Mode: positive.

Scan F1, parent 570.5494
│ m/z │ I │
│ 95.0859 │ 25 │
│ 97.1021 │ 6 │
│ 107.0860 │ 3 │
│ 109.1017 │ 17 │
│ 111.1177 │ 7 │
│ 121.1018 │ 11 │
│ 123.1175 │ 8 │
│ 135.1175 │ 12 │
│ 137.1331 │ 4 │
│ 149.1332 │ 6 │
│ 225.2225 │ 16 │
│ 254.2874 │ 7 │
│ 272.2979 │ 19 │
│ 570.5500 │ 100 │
Small ions: 149.1332 C11H17+, 137.1331 C10H17+, 135.1175 C10H15+, 123.1175 C9H15+, 121.1018 C9H13+, 111.1177 C8H15+, 109.1017 C8H13+, 107.0860 C8H11+, 97.1021 C7H13+, 95.0859 C7H11+. No formula scored well. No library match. RT 16.3 min.

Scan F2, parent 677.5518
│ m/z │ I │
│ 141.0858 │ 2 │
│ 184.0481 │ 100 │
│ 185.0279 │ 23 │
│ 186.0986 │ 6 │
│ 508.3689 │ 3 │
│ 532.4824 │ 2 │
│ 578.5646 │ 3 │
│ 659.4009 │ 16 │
Best ion formula, uncertain: C45H73O4+. This scan alone may not settle the call. Some main peaks are unassigned, so the spectrum may be mixed. RT 16.4 min.

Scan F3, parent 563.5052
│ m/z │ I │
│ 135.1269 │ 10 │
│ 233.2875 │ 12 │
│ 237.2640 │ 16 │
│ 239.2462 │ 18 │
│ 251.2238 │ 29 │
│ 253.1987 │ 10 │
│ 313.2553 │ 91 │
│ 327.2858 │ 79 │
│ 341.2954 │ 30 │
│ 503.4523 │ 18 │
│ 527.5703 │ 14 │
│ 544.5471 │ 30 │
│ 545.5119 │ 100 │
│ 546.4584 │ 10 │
Ion formula C36H67O4+; adduct and structure open. This scan alone may not settle the call. Some main peaks are unassigned, so the spectrum may be mixed. RT 16.5 min.

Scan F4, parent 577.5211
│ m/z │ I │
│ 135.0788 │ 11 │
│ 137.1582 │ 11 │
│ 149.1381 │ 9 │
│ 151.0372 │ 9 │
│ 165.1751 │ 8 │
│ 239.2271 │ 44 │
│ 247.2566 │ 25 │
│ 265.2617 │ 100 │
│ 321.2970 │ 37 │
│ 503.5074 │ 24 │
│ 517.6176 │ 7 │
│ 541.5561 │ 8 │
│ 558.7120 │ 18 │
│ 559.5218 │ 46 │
Ion formula C37H69O4+; adduct and structure open. This scan alone may not settle the call. Some main peaks are unassigned, so the spectrum may be mixed. RT 16.8 min.

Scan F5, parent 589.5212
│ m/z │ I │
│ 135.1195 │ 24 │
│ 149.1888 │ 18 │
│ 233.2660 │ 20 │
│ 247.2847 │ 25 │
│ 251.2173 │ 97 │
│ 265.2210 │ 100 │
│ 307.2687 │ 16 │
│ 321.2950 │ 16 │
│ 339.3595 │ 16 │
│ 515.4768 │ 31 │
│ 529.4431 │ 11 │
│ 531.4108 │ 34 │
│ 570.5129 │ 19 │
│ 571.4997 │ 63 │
Ion formula C38H69O4+; adduct and structure open. This scan alone may not settle the call. Some main peaks are unassigned, so the spectrum may be mixed. RT 16.3 min.

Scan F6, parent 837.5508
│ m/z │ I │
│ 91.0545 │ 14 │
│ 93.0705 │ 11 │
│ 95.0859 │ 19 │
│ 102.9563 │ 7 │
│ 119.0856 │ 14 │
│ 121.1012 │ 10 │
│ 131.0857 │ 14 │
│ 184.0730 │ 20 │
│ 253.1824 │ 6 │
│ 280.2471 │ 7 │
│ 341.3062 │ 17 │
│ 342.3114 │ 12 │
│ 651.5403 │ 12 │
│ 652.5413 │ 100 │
Ion formula C46H79NO10P+; adduct and structure open. What was isolated is the M+1 isotope of that ion. RT 17.0 min.

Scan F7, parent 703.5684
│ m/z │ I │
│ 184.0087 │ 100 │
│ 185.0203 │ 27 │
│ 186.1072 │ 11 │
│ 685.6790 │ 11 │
Best ion formula, uncertain: C47H75O4+. This scan alone may not settle the call. Some main peaks are unassigned, so the spectrum may be mixed. RT 16.7 min.

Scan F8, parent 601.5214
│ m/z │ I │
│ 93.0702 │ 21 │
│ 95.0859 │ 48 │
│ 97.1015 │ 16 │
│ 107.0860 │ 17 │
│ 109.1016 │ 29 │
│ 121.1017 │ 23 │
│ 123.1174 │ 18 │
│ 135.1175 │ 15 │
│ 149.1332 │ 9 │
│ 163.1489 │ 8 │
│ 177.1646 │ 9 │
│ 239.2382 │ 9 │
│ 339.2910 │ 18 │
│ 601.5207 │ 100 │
C39H69O4+; most likely C39H70O5 as [M+H-H2O]+. No structure assigned. RT 16.2 min.
Peak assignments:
93.0702: C7H9+
95.0859: C7H11+
97.1015: C7H13+
107.0860: C8H11+
109.1016: C8H13+
121.1017: C9H13+
123.1174: C9H15+
135.1175: C10H15+
149.1332: C11H17+
163.1489: C12H19+
177.1646: C13H21+
239.2382: C16H31O+
339.2910: C21H39O3+
601.5207: C39H69O4+ (precursor)

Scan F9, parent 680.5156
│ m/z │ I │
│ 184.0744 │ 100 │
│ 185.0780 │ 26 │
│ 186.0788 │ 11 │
Best ion formula, uncertain: C36H73NO8P+. What was isolated is the M+2 isotope of that ion. RT 16.3 min.

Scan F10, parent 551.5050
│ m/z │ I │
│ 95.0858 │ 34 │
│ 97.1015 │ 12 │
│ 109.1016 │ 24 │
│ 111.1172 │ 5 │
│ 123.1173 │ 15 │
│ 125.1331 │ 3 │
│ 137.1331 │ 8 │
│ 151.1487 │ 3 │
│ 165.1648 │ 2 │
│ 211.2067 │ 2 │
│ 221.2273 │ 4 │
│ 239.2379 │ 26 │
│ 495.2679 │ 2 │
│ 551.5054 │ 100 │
Ion formula C35H67O4+; adduct and structure open. Likely class: Glycerolipids. RT 16.9 min.
Peak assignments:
95.0858: C7H11+
97.1015: C7H13+
109.1016: C8H13+
111.1172: C8H15+
123.1173: C9H15+
125.1331: C9H17+
137.1331: C10H17+
151.1487: C11H19+
165.1648: C12H21+
211.2067: C14H27O+
221.2273: C16H29+
239.2379: C16H31O+
551.5054: C35H67O4+ (precursor)

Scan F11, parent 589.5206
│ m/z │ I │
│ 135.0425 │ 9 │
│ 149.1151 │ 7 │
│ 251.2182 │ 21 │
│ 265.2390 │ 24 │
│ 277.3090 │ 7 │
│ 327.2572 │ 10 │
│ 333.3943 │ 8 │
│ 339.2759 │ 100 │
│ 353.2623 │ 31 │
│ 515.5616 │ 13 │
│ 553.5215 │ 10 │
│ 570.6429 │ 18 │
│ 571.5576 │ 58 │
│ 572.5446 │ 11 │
Ion formula C38H69O4+; adduct and structure open. This scan alone may not settle the call. Some main peaks are unassigned, so the spectrum may be mixed. RT 16.5 min.

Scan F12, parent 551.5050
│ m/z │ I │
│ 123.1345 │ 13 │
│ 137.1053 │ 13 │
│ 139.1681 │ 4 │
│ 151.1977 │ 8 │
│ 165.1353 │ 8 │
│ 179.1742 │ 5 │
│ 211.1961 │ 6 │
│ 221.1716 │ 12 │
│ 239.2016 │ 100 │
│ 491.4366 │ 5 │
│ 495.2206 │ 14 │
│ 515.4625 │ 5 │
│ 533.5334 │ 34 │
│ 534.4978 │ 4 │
Best ion formula, uncertain: C35H67O4+. RT 16.9 min.
Peak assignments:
239.2016: C15H27O2+

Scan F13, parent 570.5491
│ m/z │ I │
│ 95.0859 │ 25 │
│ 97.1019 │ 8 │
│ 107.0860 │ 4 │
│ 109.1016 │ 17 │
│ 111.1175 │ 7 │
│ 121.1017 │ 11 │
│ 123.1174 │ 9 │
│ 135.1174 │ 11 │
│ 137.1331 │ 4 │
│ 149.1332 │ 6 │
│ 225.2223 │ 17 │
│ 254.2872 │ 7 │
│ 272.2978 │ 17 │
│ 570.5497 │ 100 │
Best ion formula, uncertain: C35H72NO4+. This scan alone may not settle the call. RT 16.4 min.
Peak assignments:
95.0859: C7H11+
97.1019: C7H13+
107.0860: C8H11+
109.1016: C8H13+
111.1175: C8H15+
121.1017: C9H13+
123.1174: C9H15+
135.1174: C10H15+
137.1331: C10H17+
149.1332: C11H17+
225.2223: C15H29O+
570.5497: C35H72NO4+ (precursor)

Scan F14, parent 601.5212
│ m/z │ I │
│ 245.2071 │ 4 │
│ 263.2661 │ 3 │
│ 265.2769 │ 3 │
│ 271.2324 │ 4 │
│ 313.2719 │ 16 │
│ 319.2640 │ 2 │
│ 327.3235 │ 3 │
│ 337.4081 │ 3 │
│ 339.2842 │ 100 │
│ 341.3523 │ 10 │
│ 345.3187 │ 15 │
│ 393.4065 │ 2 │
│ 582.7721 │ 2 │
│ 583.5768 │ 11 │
Best ion formula, uncertain: C39H69O4+. Some main peaks are unassigned, so the spectrum may be mixed. RT 16.4 min.

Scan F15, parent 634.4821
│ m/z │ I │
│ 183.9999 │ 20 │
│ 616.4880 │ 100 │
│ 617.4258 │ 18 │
Best ion formula, uncertain: C34H69NO7P+. Some main peaks are unassigned, so the spectrum may be mixed. RT 16.2 min.

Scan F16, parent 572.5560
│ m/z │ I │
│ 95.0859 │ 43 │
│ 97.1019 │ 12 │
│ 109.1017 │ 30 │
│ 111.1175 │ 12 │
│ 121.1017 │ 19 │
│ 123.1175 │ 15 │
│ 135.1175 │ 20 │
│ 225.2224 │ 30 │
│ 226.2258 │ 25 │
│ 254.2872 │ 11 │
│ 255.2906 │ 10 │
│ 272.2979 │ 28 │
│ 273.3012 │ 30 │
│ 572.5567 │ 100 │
Small ions: 135.1175 C10H15+, 123.1175 C9H15+, 121.1017 C9H13+, 111.1175 C8H15+, 109.1017 C8H13+, 97.1019 C7H13+, 95.0859 C7H11+. No formula scored well. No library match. RT 16.2 min.

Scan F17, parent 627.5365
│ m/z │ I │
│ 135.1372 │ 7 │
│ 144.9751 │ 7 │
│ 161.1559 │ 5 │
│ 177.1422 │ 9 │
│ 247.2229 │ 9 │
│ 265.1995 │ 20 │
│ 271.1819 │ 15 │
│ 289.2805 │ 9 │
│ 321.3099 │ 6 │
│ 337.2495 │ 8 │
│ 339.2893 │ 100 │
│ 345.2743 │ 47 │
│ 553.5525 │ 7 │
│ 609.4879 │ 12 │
C41H71O4+; most likely C41H72O5 as [M+H-H2O]+. No structure assigned. Likely class: Glycerolipids. This scan alone may not settle the call. RT 16.5 min.
Peak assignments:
339.2893: C21H39O3+

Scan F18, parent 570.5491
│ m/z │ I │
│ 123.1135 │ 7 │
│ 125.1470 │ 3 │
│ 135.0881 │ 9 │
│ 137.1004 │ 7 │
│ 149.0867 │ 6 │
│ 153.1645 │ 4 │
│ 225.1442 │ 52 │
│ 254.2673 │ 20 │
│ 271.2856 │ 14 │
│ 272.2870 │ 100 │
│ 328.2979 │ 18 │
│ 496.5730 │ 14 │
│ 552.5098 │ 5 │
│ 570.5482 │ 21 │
Best ion formula, uncertain: C35H72NO4+. This scan alone may not settle the call. Some main peaks are unassigned, so the spectrum may be mixed. RT 16.4 min.

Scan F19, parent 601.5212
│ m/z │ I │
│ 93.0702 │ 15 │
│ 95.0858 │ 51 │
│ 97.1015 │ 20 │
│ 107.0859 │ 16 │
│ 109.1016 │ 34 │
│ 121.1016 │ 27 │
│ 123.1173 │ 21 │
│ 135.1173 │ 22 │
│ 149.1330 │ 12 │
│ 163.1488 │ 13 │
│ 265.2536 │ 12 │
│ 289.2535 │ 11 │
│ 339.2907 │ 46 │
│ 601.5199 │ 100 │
C39H69O4+; most likely C39H70O5 as [M+H-H2O]+. No structure assigned. RT 16.4 min.
Peak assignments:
93.0702: C7H9+
95.0858: C7H11+
97.1015: C7H13+
107.0859: C8H11+
109.1016: C8H13+
121.1016: C9H13+
123.1173: C9H15+
135.1173: C10H15+
149.1330: C11H17+
163.1488: C12H19+
265.2536: C18H33O+
289.2535: C20H33O+
339.2907: C21H39O3+
601.5199: C39H69O4+ (precursor)

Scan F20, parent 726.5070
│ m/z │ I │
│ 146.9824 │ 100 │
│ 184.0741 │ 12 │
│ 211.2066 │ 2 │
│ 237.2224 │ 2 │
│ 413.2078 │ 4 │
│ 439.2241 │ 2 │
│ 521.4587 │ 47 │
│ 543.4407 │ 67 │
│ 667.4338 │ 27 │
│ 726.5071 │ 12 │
C38H74NNaO8P+; most likely C38H74NO8P as [M+Na]+. No structure assigned. Likely class: Glycerophospholipids. RT 16.6 min.
Peak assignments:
146.9824: C2H5NaO4P+
667.4338: C35H65NaO8P+ (loss of C3H9N)
726.5071: C38H74NNaO8P+ (precursor)

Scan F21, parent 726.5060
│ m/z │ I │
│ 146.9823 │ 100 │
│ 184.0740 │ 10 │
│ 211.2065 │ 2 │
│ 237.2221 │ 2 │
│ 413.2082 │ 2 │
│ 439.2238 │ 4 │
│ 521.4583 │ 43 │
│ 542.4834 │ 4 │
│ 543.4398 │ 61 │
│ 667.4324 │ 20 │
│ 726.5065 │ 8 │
C38H74NNaO8P+; most likely C38H74NO8P as [M+Na]+. No structure assigned. Likely class: Glycerophospholipids. RT 16.7 min.
Peak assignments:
146.9823: C2H5NaO4P+
667.4324: C35H65NaO8P+ (loss of C3H9N)
726.5065: C38H74NNaO8P+ (precursor)

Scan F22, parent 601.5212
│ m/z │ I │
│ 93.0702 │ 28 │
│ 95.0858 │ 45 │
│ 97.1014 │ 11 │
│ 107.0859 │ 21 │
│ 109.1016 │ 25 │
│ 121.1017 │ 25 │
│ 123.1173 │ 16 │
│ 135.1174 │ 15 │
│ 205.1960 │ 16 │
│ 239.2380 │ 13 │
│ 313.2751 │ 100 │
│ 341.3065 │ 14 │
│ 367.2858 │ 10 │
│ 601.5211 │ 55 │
Best ion formula, uncertain: C39H69O4+. RT 16.8 min.
Peak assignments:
93.0702: C7H9+
95.0858: C7H11+
97.1014: C7H13+
107.0859: C8H11+
109.1016: C8H13+
121.1017: C9H13+
123.1173: C9H15+
135.1174: C10H15+
205.1960: C15H25+
239.2380: C16H31O+
313.2751: C19H37O3+
341.3065: C21H41O3+
367.2858: C22H39O4+
601.5211: C39H69O4+ (precursor)

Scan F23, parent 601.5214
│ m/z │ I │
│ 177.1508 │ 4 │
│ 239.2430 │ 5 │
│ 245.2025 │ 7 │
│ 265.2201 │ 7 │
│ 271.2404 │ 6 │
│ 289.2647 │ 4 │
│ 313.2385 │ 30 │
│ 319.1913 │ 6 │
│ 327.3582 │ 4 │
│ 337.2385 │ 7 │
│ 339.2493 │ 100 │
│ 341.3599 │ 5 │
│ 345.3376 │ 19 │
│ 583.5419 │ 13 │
Best ion formula, uncertain: C39H69O4+. This scan alone may not settle the call. Some main peaks are unassigned, so the spectrum may be mixed. RT 16.2 min.

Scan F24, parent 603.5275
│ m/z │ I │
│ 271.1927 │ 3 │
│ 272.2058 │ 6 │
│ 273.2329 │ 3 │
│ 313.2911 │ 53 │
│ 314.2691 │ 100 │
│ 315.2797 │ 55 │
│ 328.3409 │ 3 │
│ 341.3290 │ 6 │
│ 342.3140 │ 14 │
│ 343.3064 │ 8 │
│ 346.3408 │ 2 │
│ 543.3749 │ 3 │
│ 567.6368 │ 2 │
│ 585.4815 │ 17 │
Best ion formula, uncertain: C39H69O4+. What was isolated is the M+2 isotope of that ion. RT 16.8 min.

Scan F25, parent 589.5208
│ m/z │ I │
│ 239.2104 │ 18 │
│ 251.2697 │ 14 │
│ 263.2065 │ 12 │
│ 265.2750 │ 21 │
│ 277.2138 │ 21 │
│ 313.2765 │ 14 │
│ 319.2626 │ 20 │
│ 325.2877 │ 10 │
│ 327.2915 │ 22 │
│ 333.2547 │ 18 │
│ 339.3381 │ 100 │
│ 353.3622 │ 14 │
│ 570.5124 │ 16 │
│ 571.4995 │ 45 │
Best ion formula, uncertain: C38H69O4+. Some main peaks are unassigned, so the spectrum may be mixed. RT 16.6 min.

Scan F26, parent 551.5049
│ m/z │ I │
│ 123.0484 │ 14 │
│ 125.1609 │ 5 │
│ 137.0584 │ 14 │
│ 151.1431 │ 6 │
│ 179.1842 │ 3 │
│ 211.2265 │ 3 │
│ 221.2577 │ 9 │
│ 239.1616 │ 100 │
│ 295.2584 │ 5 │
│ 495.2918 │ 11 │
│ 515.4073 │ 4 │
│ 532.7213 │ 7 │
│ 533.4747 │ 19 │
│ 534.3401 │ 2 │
Best ion formula, uncertain: C35H67O4+. This scan alone may not settle the call. Some main peaks are unassigned, so the spectrum may be mixed. RT 16.7 min.

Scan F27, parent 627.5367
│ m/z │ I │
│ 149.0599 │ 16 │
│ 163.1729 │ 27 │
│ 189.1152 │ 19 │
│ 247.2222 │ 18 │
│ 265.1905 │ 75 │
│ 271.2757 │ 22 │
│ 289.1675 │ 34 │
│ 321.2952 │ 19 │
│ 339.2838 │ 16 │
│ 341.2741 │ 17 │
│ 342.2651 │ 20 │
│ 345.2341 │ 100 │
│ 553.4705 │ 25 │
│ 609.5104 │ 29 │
Ion formula C41H71O4+; adduct and structure open. This scan alone may not settle the call. Some main peaks are unassigned, so the spectrum may be mixed. RT 16.2 min.

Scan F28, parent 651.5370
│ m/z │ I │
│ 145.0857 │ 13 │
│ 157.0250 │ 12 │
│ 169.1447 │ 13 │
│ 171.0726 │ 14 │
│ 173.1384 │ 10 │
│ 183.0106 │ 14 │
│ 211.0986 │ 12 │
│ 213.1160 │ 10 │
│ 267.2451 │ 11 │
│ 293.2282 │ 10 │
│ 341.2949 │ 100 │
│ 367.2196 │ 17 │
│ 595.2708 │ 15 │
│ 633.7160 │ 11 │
Best ion formula, uncertain: C43H71O4+. This scan alone may not settle the call. Some main peaks are unassigned, so the spectrum may be mixed. RT 17.0 min.

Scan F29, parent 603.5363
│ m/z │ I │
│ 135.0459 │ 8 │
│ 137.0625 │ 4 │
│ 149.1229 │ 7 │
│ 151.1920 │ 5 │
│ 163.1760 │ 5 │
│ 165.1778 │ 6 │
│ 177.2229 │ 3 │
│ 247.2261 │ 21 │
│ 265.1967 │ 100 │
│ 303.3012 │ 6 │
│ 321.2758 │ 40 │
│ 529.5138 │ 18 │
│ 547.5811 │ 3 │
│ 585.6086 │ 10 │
Best ion formula, uncertain: C39H71O4+. RT 17.0 min.
Peak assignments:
247.2261: C14H31O3+
265.1967: C20H25+

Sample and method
Organism or sample type: Homo sapiens
Mass spectrometer: LTQ Orbitrap Velos
Study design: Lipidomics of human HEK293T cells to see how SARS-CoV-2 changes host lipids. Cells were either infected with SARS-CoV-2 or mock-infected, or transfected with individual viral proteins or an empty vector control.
Sample metadata: time: 24 h; treatment: mock infection; material: cells; strain: HEK293T-ACE2
Title: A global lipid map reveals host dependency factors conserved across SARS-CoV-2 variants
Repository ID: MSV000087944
